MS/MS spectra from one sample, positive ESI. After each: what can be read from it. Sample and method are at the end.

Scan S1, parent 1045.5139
TALL: [719.4013 [C39H59O12+], 865.4607 [C38H73O21+]]
MEDIUM: [85.0285 [C4H5O2+], 137.0595 [C8H9O2+], 179.1056 [C11H15O2+], 181.1220 [C11H17O2+], 393.2791 [C27H37O2+], 411.2896 [C27H39O3+], 573.3428, 720.4060, 866.4598]
SHORT: [71.0487, 129.0538 [C6H9O3+], 133.1012, 147.0654 [C6H11O4+], 157.1009, 161.0956 [C11H13O+], 163.1124, 180.1128, 199.1476 [C15H19+], 213.1642 [C16H21+], 267.1737 [C19H23O+], 285.1863, 375.2712, 412.2952, 574.3531, 721.4075, 867.4659]
Call: Ion formula probably C51H81O22+. Another ion of the same compound would help confirm this. Estimated probability 0.64. Elutes at 145 s.

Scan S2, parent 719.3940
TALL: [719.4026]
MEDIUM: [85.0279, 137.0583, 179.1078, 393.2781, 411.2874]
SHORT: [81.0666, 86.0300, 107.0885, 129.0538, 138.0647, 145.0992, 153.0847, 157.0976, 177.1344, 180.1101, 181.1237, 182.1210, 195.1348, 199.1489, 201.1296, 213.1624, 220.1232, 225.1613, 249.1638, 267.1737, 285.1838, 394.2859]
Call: Low-mass fragments fit 85.0279 C4H5O2+. Elutes at 146 s.

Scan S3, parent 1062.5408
TALL: [865.4654 [C41H71NO18+•]]
MEDIUM: [129.0560 [C9H7N+•], 137.0606, 179.1063 [C11H15O2+], 181.1221 [C11H17O2+], 213.1617, 267.1755, 393.2825 [C20H41O7+], 866.4673, 867.4772 [C38H75O21+]]
SHORT: [71.0472, 85.0288 [C4H5O2+], 99.0476, 121.0655, 135.0846, 153.0912 [C9H13O2+], 157.1019, 161.0965 [C11H13O+], 163.1087, 171.1213, 180.1101, 211.1522, 287.1987, 309.1251, 375.2690, 411.2719 [C23H39O6+], 427.2871, 719.4019 [C32H63O17+]]
Call: Ion formula probably C51H84NO22+. Estimated probability 0.78. Elutes at 149 s.

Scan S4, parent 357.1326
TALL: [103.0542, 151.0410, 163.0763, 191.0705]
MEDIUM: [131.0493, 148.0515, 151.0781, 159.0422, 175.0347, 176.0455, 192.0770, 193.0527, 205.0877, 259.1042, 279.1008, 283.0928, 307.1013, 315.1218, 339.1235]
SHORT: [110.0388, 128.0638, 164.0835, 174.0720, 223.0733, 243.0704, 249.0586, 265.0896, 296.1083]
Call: Precursor loses H2O to 339.1235. Low-mass fragments fit 103.0542 C8H7+. Elutes at 152 s.

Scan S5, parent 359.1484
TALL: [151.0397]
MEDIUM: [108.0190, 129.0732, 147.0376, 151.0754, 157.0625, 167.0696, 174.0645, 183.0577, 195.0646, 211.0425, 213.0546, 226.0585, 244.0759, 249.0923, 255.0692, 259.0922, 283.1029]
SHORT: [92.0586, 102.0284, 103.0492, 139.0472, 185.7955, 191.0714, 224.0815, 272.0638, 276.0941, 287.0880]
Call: Low-mass fragments fit 151.0754 C9H11O2+, 108.0190 C4H2N3O+. Elutes at 154 s.

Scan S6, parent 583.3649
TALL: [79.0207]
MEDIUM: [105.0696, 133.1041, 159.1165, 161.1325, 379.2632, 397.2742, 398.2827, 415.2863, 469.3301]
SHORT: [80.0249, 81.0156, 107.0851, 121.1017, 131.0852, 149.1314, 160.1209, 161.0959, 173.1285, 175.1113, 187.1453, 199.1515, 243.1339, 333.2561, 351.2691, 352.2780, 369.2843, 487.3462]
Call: Low-mass fragments fit 173.1285 C8H17N2O2+, 161.1325 C12H17+, 159.1165 C12H15+, 131.0852 C10H11+, 107.0851 C8H11+, 105.0696 C8H9+. Elutes at 156 s.

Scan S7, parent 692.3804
TALL: [85.0278 [C4H5O2+], 109.1013 [C8H13+], 121.1021, 149.1332, 161.1305, 189.1627 [C14H21+], 255.2102 [C19H27+], 315.2315 [C21H31O2+]]
MEDIUM: [81.0684, 93.0699 [C7H9+], 95.0862 [C7H11+], 105.0698 [C8H9+], 107.0847 [C8H11+], 127.0372, 133.1009 [C10H13+], 145.0489 [C6H9O4+], 145.1015 [C11H13+], 147.1166 [C11H15+], 159.1150, 163.0616 [C9H9NO2+•], 173.1324 [C13H17+], 179.1058 [C11H15O2+], 187.1456, 201.1629 [C15H21+], 205.1224 [C13H17O2+], 283.2071, 285.0797, 316.2321]
Call: Ion formula probably C33H58NO14+. This scan alone may not settle the call. Estimated probability 0.80. Elutes at 169 s.
Ranked candidates for C33H57NO14 [M+H]+: Fumonisin C3, CCCCC(C)C(OC(=O)CC(CC(=O)O)C(=O)O)C(CC(C)CC(O)CCCCCCC(O)CN)OC(=O)CC(CC(=O)O)C(=O)O, p=22% | Fumonisin C2, CCCCC(C)C(OC(=O)CC(CC(=O)O)C(=O)O)C(CC(C)CCCCCCC(O)CC(O)CN)OC(=O)CC(CC(=O)O)C(=O)O, p=18% | CCCCCCCCC(OC(=O)CC(CC(=O)O)C(=O)O)C(CCCCCCCC(O)CC(O)CN)OC(=O)CC(CC(=O)O)C(=O)O, p=5% | not listed, p=55%

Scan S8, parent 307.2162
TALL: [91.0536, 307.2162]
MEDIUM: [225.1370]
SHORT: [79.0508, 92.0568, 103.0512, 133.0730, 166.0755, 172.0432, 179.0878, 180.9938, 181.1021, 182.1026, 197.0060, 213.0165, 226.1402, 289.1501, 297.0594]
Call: Tentative formulas, best first: C21H27N2+, score 0.09. Low-mass fragments fit 91.0536 C7H7+. Possible markers: 91.0536 (benzyl or tropylium). Elutes at 180 s.

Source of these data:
Acquired on: Maxis II HD Bruker q-TOF
Run type: standard
Dataset: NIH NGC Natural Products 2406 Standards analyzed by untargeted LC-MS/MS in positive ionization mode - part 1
